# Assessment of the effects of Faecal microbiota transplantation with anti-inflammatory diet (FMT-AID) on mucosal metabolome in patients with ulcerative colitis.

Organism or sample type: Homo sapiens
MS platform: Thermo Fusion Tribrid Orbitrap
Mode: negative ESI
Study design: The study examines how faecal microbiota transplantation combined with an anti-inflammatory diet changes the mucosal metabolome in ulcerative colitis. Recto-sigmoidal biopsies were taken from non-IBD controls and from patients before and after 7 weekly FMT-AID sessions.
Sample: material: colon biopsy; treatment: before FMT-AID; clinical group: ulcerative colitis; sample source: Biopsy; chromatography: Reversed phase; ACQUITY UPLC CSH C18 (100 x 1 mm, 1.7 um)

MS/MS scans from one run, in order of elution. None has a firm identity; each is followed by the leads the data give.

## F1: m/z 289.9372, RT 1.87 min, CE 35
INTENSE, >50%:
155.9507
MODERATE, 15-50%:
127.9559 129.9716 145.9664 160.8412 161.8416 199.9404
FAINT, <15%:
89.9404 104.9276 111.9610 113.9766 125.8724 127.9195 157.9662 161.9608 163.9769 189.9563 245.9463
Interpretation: Reads as inorganic or metal-containing ion.

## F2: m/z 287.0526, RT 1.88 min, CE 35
INTENSE, >50%:
111.0193 [C4H3N2O2-]
MODERATE, 15-50%:
158.8459
FAINT, <15%:
123.8771
Interpretation: Ion C10H11N2O8-, likely [M-H]- of C10H12N2O8; structure open.
Structure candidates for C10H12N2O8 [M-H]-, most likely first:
  Orotidine, O=C(O)c1cc(=O)[nH]c(=O)n1C1OC(CO)C(O)C1O, p=0.16
  other, p=0.84

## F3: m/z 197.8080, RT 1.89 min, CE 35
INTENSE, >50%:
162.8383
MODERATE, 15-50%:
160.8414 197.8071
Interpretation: Reads as inorganic or metal-containing ion. A better scan would help confirm this.
